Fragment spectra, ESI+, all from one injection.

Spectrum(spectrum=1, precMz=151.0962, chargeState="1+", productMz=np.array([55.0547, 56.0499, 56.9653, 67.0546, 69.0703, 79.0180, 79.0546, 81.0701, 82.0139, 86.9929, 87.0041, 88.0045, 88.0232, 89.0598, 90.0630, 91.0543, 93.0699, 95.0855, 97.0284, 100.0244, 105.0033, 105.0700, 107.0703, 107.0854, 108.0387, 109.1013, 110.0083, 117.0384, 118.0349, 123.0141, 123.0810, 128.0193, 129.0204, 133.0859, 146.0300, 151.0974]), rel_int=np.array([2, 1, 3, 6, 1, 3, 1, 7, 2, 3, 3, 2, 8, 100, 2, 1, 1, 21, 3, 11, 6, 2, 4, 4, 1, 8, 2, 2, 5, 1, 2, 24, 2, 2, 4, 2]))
Tentatively Triethylene glycol, OCCOCCOCCO or a related isomer (C6H14O4, [M+H]+). Likely class: Organooxygen compounds. Confidence 0.52. RT = 6.2 min.
Ranked candidates for C6H14O4 [M+H]+: Triethylene glycol, OCCOCCOCCO: 46%; not listed: 54%
Annotated peaks: m/z 67.0546 C5H7+ loss of CH8O4; m/z 89.0598 C4H9O2+ loss of C2H6O2; m/z 151.0974 C6H15O4+ (precursor)

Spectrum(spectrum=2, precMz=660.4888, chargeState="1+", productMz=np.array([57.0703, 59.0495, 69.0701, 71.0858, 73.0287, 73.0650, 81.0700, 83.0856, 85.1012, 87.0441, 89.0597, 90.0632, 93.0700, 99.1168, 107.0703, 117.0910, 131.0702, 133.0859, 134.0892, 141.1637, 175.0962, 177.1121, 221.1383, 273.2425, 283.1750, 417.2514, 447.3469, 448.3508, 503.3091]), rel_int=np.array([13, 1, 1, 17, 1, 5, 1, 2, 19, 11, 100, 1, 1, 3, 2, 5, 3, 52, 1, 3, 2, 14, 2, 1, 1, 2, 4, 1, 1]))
Tentatively CCCCCCCCCCOCCOCCOCCOCCOCCOCCOCCOCCOCCOCCOCCO or a related isomer (C32H66O12, [M+NH4]+). Likely class: Organooxygen compounds. Confidence 0.61. RT = 6.2 min.
Ranked candidates for C32H66O12 [M+NH4]+: CCCCCCCCCCOCCOCCOCCOCCOCCOCCOCCOCCOCCOCCOCCO: 61%; not listed: 39%
Annotated peaks: m/z 57.0703 C4H9+; m/z 71.0858 C5H11+; m/z 73.0650 C4H9O+; m/z 85.1012 C6H13+; m/z 87.0441 C4H7O2+; m/z 89.0597 C4H9O2+; m/z 117.0910 C6H13O2+; m/z 177.1121 C8H17O4+

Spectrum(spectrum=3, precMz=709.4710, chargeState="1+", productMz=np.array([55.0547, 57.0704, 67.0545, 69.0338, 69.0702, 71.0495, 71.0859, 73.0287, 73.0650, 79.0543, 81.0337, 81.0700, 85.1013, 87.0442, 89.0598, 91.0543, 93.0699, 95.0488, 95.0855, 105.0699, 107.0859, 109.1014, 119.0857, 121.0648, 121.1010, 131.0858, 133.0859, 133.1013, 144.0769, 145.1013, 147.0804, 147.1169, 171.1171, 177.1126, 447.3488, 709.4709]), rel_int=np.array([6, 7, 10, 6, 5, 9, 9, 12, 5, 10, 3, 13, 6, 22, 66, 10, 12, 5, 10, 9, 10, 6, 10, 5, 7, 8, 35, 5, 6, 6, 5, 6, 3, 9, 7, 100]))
Ion C34H70NaO13+, likely [M+Na]+ of C34H70O13; structure open. Likely class: Organooxygen compounds. Another ion of the same compound would help confirm this. Confidence 0.86. RT = 6.2 min.
Annotated peaks: m/z 55.0547 C4H7+; m/z 57.0704 C4H9+; m/z 67.0545 C5H7+; m/z 69.0338 C4H5O+; m/z 69.0702 C5H9+; m/z 71.0495 C4H7O+; m/z 71.0859 C5H11+; m/z 73.0287 C3H5O2+; m/z 73.0650 C4H9O+; m/z 79.0543 C6H7+; m/z 81.0337 C5H5O+; m/z 81.0700 C6H9+; m/z 85.1013 C6H13+; m/z 87.0442 C4H7O2+; m/z 89.0598 C4H9O2+; m/z 91.0543 C7H7+; m/z 93.0699 C7H9+; m/z 95.0488 C6H7O+; m/z 95.0855 C7H11+; m/z 105.0699 C8H9+; m/z 107.0859 C8H11+; m/z 109.1014 C8H13+; m/z 119.0857 C9H11+; m/z 121.0648 C8H9O+; m/z 131.0858 C10H11+; m/z 145.1013 C11H13+; m/z 147.0804 C10H11O+; m/z 147.1169 C11H15+; m/z 171.1171 C13H15+; m/z 177.1126 C8H17O4+; m/z 709.4709 C34H70NaO13+ (precursor)

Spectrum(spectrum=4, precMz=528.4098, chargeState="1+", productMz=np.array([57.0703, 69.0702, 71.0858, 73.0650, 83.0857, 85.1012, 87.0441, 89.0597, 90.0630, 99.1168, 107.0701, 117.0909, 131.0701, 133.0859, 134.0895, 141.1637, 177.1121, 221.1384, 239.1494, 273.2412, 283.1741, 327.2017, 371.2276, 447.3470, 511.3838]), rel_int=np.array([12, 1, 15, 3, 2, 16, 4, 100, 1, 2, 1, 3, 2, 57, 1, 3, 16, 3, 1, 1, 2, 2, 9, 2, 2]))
[M+NH4]+ of C26H54O9; probably CCCCCCCCCCOCCOCCOCCOCCOCCOCCOCCOCCO or a near isomer. Likely class: Organooxygen compounds. Confidence 0.71. RT = 6.2 min.
Ranked candidates for C26H54O9 [M+NH4]+: CCCCCCCCCCOCCOCCOCCOCCOCCOCCOCCOCCO: 71%; not listed: 29%
Annotated peaks: m/z 57.0703 C4H9+; m/z 71.0858 C5H11+; m/z 85.1012 C6H13+; m/z 87.0441 C4H7O2+; m/z 89.0597 C4H9O2+; m/z 177.1121 C8H17O4+; m/z 371.2276 C16H35O9+ loss of C10H23N

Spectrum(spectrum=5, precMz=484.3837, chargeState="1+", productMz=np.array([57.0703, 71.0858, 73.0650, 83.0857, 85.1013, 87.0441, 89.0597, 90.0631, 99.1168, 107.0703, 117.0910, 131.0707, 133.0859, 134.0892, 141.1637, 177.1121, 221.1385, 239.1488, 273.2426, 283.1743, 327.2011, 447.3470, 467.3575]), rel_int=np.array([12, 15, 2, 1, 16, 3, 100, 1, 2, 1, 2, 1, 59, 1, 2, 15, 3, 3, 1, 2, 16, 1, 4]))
Tentatively CCCCCCCCCCOCCOCCOCCOCCOCCOCCOCCO or a related isomer (C24H50O8, [M+NH4]+). Likely class: Organooxygen compounds. Confidence 0.68. RT = 6.2 min.
Ranked candidates for C24H50O8 [M+NH4]+: CCCCCCCCCCOCCOCCOCCOCCOCCOCCOCCO: 68%; not listed: 32%
Annotated peaks: m/z 57.0703 C4H9+; m/z 71.0858 C5H11+; m/z 85.1013 C6H13+; m/z 89.0597 C4H9O2+; m/z 177.1121 C8H17O4+; m/z 327.2011 C14H31O8+ loss of C10H23N

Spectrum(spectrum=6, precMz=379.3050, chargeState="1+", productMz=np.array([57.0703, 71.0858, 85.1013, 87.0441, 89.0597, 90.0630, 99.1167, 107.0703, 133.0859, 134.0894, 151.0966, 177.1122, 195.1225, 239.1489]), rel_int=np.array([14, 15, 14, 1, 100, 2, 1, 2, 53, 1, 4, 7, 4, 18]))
Tentatively 2-[2-[2-[2-(2-decoxyethoxy)ethoxy]ethoxy]ethoxy]ethanol, CCCCCCCCCCOCCOCCOCCOCCOCCO or a related isomer (C20H42O6, [M+H]+). Likely class: Organooxygen compounds. Confidence 0.63. RT = 6.2 min.
Ranked candidates for C20H42O6 [M+H]+: 2-[2-[2-[2-(2-decoxyethoxy)ethoxy]ethoxy]ethoxy]ethanol, CCCCCCCCCCOCCOCCOCCOCCOCCO: 63%; CCCCCCC(C)CCOCCOCCOCCOCCOCCO: 3%; not listed: 34%
Annotated peaks: m/z 57.0703 C4H9+; m/z 71.0858 C5H11+; m/z 85.1013 C6H13+; m/z 89.0597 C4H9O2+; m/z 177.1122 C8H17O4+; m/z 239.1489 C10H23O6+ loss of C10H20

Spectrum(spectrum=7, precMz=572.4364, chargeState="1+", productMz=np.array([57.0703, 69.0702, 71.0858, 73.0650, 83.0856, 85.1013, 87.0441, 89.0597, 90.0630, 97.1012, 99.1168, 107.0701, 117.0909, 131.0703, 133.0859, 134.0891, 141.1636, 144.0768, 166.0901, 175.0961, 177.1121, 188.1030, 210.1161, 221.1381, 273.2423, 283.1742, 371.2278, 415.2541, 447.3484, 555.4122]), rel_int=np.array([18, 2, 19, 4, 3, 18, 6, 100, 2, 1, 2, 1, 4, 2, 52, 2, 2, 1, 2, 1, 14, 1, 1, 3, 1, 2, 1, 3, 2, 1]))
Tentatively CCCCCCCCCCOCCOCCOCCOCCOCCOCCOCCOCCOCCO or a related isomer (C28H58O10, [M+NH4]+). Likely class: Organooxygen compounds. Confidence 0.54. RT = 6.2 min.
Ranked candidates for C28H58O10 [M+NH4]+: CCCCCCCCCCOCCOCCOCCOCCOCCOCCOCCOCCOCCO: 54%; CC(C)CCCCCCCOCCOCCOCCOCCOCCOCCOCCOCCOCCO: 4%; not listed: 42%
Annotated peaks: m/z 57.0703 C4H9+; m/z 71.0858 C5H11+; m/z 73.0650 C4H9O+; m/z 85.1013 C6H13+; m/z 87.0441 C4H7O2+; m/z 89.0597 C4H9O2+; m/z 177.1121 C8H17O4+

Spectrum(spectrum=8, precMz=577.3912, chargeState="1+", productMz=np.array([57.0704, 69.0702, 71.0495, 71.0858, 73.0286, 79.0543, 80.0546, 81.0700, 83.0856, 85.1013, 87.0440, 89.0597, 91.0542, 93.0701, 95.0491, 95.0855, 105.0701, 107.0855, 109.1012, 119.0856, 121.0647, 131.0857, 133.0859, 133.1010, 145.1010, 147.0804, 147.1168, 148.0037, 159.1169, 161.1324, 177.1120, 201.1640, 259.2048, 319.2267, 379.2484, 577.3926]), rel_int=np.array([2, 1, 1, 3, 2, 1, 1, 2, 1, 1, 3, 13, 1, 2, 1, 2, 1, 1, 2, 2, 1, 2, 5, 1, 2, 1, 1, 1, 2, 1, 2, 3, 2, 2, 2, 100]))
Ion formula probably C28H58NaO10+. Another ion of the same compound would help confirm this. Confidence 0.63. RT = 6.2 min.
Annotated peaks: m/z 57.0704 C4H9+; m/z 69.0702 C5H9+; m/z 71.0495 C4H7O+; m/z 71.0858 C5H11+; m/z 73.0286 C3H5O2+; m/z 79.0543 C6H7+; m/z 81.0700 C6H9+; m/z 83.0856 C6H11+; m/z 85.1013 C6H13+; m/z 87.0440 C4H7O2+; m/z 89.0597 C4H9O2+; m/z 91.0542 C7H7+; m/z 93.0701 C7H9+; m/z 95.0491 C6H7O+; m/z 95.0855 C7H11+; m/z 105.0701 C8H9+; m/z 107.0855 C8H11+; m/z 109.1012 C8H13+; m/z 119.0856 C9H11+; m/z 121.0647 C8H9O+; m/z 131.0857 C10H11+; m/z 145.1010 C11H13+; m/z 147.0804 C10H11O+; m/z 147.1168 C11H15+; m/z 159.1169 C12H15+; m/z 161.1324 C12H17+; m/z 177.1120 C8H17O4+; m/z 201.1640 C15H21+; m/z 259.2048 C18H27O+; m/z 577.3926 C28H58NaO10+ (precursor)

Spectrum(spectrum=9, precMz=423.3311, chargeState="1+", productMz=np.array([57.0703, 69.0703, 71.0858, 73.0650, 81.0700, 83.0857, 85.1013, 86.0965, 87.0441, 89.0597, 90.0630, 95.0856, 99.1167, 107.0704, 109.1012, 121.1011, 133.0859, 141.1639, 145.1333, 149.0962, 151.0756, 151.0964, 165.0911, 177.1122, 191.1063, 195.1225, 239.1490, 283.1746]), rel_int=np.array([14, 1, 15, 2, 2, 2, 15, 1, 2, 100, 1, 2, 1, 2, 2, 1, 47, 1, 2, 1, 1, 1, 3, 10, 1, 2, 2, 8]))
Tentatively CCCCCCCCCCOCCOCCOCCOCCOCCOCCO or a related isomer (C22H46O7, [M+H]+). Likely class: Organooxygen compounds. Confidence 0.60. RT = 6.2 min.
Ranked candidates for C22H46O7 [M+H]+: CCCCCCCCCCOCCOCCOCCOCCOCCOCCO: 60%; not listed: 40%
Annotated peaks: m/z 57.0703 C4H9+; m/z 71.0858 C5H11+; m/z 85.1013 C6H13+; m/z 89.0597 C4H9O2+; m/z 177.1122 C8H17O4+; m/z 283.1746 C12H27O7+ loss of C10H20

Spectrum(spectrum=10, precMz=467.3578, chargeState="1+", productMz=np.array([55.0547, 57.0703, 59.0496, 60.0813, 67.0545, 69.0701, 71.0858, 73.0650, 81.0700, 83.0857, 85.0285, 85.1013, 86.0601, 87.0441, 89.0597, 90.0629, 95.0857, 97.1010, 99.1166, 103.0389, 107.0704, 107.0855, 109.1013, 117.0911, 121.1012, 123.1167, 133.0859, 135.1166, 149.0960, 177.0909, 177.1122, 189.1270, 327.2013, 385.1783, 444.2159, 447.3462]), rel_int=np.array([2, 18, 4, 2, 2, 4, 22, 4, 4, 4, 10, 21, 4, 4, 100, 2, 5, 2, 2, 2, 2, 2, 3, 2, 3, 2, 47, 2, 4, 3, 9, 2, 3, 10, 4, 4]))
Tentatively CCCCCCCCCCOCCOCCOCCOCCOCCOCCOCCO or a related isomer (C24H50O8, [M+H]+). Likely class: Organooxygen compounds. Confidence 0.53. RT = 6.2 min.
Ranked candidates for C24H50O8 [M+H]+: CCCCCCCCCCOCCOCCOCCOCCOCCOCCOCCO: 53%; not listed: 47%
Annotated peaks: m/z 57.0703 C4H9+; m/z 71.0858 C5H11+; m/z 81.0700 C6H9+; m/z 85.0285 C4H5O2+; m/z 85.1013 C6H13+; m/z 89.0597 C4H9O2+; m/z 95.0857 C7H11+; m/z 177.1122 C8H17O4+

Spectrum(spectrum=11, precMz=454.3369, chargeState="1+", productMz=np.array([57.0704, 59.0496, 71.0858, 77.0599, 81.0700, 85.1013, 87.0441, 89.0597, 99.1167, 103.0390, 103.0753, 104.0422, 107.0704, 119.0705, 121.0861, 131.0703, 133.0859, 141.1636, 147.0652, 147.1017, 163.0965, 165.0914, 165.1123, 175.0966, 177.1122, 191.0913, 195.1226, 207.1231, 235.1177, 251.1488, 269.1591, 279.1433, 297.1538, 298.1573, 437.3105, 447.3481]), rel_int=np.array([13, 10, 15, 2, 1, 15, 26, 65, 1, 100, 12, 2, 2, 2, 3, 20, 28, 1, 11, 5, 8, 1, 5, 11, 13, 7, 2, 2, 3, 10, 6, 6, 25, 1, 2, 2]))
Tentatively CCCCCCCCCCOCCOCCOCCOCCOCCOCC(=O)O or a related isomer (C22H44O8, [M+NH4]+). Likely class: Carboxylic acids and derivatives. Confidence 0.55. RT = 6.2 min.
Ranked candidates for C22H44O8 [M+NH4]+: CCCCCCCCCCOCCOCCOCCOCCOCCOCC(=O)O: 55%; not listed: 45%
Annotated peaks: m/z 57.0704 C4H9+; m/z 59.0496 C3H7O+; m/z 71.0858 C5H11+; m/z 85.1013 C6H13+; m/z 87.0441 C4H7O2+; m/z 89.0597 C4H9O2+; m/z 103.0390 C4H7O3+; m/z 103.0753 C5H11O2+; m/z 131.0703 C6H11O3+; m/z 147.0652 C6H11O4+; m/z 147.1017 C7H15O3+; m/z 163.0965 C7H15O4+; m/z 165.1123 C7H17O4+; m/z 175.0966 C8H15O4+; m/z 177.1122 C8H17O4+; m/z 191.0913 C8H15O5+; m/z 251.1488 C11H23O6+; m/z 269.1591 C11H25O7+ loss of C11H23NO; m/z 297.1538 C12H25O8+ loss of C10H23N

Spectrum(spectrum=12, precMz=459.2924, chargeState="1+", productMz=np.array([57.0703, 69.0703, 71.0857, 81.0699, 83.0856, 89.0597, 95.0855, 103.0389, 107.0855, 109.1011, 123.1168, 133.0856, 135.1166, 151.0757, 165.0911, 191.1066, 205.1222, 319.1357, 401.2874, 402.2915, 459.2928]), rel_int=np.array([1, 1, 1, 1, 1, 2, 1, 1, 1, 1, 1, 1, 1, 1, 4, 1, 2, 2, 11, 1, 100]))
Tentatively CCCCCCCCCCOCCOCCOCCOCCOCCOCC(=O)O or a related isomer (C22H44O8, [M+Na]+). Confidence 0.61. RT = 6.2 min.
Ranked candidates for C22H44O8 [M+Na]+: CCCCCCCCCCOCCOCCOCCOCCOCCOCC(=O)O: 61%; not listed: 39%
Annotated peaks: m/z 57.0703 C4H9+; m/z 69.0703 C5H9+; m/z 71.0857 C5H11+; m/z 81.0699 C6H9+; m/z 83.0856 C6H11+; m/z 89.0597 C4H9O2+; m/z 95.0855 C7H11+; m/z 103.0389 C4H7O3+; m/z 107.0855 C8H11+; m/z 109.1011 C8H13+; m/z 123.1168 C9H15+; m/z 135.1166 C10H15+; m/z 151.0757 C9H11O2+; m/z 165.0911 C10H13O2+; m/z 191.1066 C12H15O2+; m/z 205.1222 C13H17O2+; m/z 319.1357 C12H24NaO8+ loss of C10H20; m/z 401.2874 C20H42NaO6+ loss of C2H2O2; m/z 459.2928 C22H44NaO8+ (precursor)

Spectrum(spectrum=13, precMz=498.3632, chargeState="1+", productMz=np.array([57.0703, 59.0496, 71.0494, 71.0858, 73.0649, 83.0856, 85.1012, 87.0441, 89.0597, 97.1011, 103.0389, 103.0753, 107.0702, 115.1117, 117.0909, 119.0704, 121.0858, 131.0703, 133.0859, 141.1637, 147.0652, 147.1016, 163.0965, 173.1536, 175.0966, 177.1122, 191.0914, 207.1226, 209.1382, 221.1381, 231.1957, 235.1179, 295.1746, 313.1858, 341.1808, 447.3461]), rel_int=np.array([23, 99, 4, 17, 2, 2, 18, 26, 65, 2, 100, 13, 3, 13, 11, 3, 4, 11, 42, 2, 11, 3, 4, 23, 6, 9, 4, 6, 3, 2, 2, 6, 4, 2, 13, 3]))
Tentatively CCCCCCCCCCOCCOCCOCCOCCOCCOCCOCC(=O)O or a related isomer (C24H48O9, [M+NH4]+). Confidence 0.57. RT = 6.2 min.
Ranked candidates for C24H48O9 [M+NH4]+: CCCCCCCCCCOCCOCCOCCOCCOCCOCCOCC(=O)O: 57%; not listed: 43%
Annotated peaks: m/z 57.0703 C4H9+; m/z 59.0496 C3H7O+; m/z 71.0858 C5H11+; m/z 85.1012 C6H13+; m/z 87.0441 C4H7O2+; m/z 89.0597 C4H9O2+; m/z 103.0389 C4H7O3+; m/z 103.0753 C5H11O2+; m/z 115.1117 C7H15O+; m/z 117.0909 C6H13O2+; m/z 131.0703 C6H11O3+; m/z 147.0652 C6H11O4+; m/z 173.1536 C10H21O2+; m/z 175.0966 C8H15O4+; m/z 177.1122 C8H17O4+; m/z 191.0914 C8H15O5+; m/z 207.1226 C9H19O5+; m/z 235.1179 C10H19O6+; m/z 341.1808 C14H29O9+ loss of C10H23N

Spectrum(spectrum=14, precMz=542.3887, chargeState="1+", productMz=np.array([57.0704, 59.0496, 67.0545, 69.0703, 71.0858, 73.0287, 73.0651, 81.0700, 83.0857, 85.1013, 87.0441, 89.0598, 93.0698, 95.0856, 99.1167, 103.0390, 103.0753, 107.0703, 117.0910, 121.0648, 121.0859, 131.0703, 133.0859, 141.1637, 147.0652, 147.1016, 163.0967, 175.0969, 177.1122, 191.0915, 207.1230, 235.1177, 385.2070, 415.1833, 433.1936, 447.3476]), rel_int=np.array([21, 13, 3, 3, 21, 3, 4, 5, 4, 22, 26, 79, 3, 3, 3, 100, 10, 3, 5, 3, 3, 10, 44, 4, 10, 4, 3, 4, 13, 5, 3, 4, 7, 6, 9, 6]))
[M+NH4]+ of C26H52O10; probably CCCCCCCCCCOCCOCCOCCOCCOCCOCCOCCOCC(=O)O or a near isomer. Likely class: Carboxylic acids and derivatives. Confidence 0.74. RT = 6.2 min.
Ranked candidates for C26H52O10 [M+NH4]+: CCCCCCCCCCOCCOCCOCCOCCOCCOCCOCCOCC(=O)O: 74%; not listed: 26%
Annotated peaks: m/z 57.0704 C4H9+; m/z 59.0496 C3H7O+; m/z 71.0858 C5H11+; m/z 73.0651 C4H9O+; m/z 81.0700 C6H9+; m/z 85.1013 C6H13+; m/z 87.0441 C4H7O2+; m/z 89.0598 C4H9O2+; m/z 103.0390 C4H7O3+; m/z 103.0753 C5H11O2+; m/z 117.0910 C6H13O2+; m/z 131.0703 C6H11O3+; m/z 147.0652 C6H11O4+; m/z 175.0969 C8H15O4+; m/z 177.1122 C8H17O4+; m/z 191.0915 C8H15O5+; m/z 235.1177 C10H19O6+; m/z 385.2070 C16H33O10+ loss of C10H23N

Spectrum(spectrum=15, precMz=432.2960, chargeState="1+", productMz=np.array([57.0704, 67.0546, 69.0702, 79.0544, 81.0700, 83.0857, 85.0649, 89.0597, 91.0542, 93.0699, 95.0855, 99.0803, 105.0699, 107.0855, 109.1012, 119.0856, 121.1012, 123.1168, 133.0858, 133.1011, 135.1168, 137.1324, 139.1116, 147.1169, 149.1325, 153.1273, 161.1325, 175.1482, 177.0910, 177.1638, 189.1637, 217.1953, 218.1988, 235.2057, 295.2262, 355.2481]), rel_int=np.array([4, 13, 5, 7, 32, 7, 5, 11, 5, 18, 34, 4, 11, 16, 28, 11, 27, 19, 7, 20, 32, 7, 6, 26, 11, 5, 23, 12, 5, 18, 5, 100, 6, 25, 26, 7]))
Ion C22H42NO7+, likely [M+NH4]+ of C22H38O7; structure open. Confidence 0.81. RT = 6.2 min.
Annotated peaks: m/z 67.0546 C5H7+; m/z 69.0702 C5H9+; m/z 79.0544 C6H7+; m/z 81.0700 C6H9+; m/z 83.0857 C6H11+; m/z 85.0649 C5H9O+; m/z 89.0597 C4H9O2+; m/z 91.0542 C7H7+; m/z 93.0699 C7H9+; m/z 95.0855 C7H11+; m/z 99.0803 C6H11O+; m/z 105.0699 C8H9+; m/z 107.0855 C8H11+; m/z 109.1012 C8H13+; m/z 119.0856 C9H11+; m/z 123.1168 C9H15+; m/z 135.1168 C10H15+; m/z 137.1324 C10H17+; m/z 139.1116 C9H15O+; m/z 147.1169 C11H15+; m/z 149.1325 C11H17+; m/z 153.1273 C10H17O+; m/z 161.1325 C12H17+; m/z 175.1482 C13H19+; m/z 177.0910 C11H13O2+; m/z 177.1638 C13H21+; m/z 189.1637 C14H21+; m/z 217.1953 C16H25+; m/z 235.2057 C16H27O+ loss of C6H15NO6; m/z 295.2262 C18H31O3+ loss of C4H11NO4; m/z 355.2481 C20H35O5+ loss of C2H7NO2

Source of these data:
Source: Homo sapiens
Instrument: Q Exactive
Study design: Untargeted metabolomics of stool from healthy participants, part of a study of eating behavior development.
Sample metadata: material: stool; method: C18 RP-UHPLC, Q Exactive, positive mode; clinical group: healthy; extract: ethanol-water (9:1)
Data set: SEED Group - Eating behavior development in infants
Keywords: Metabolomics
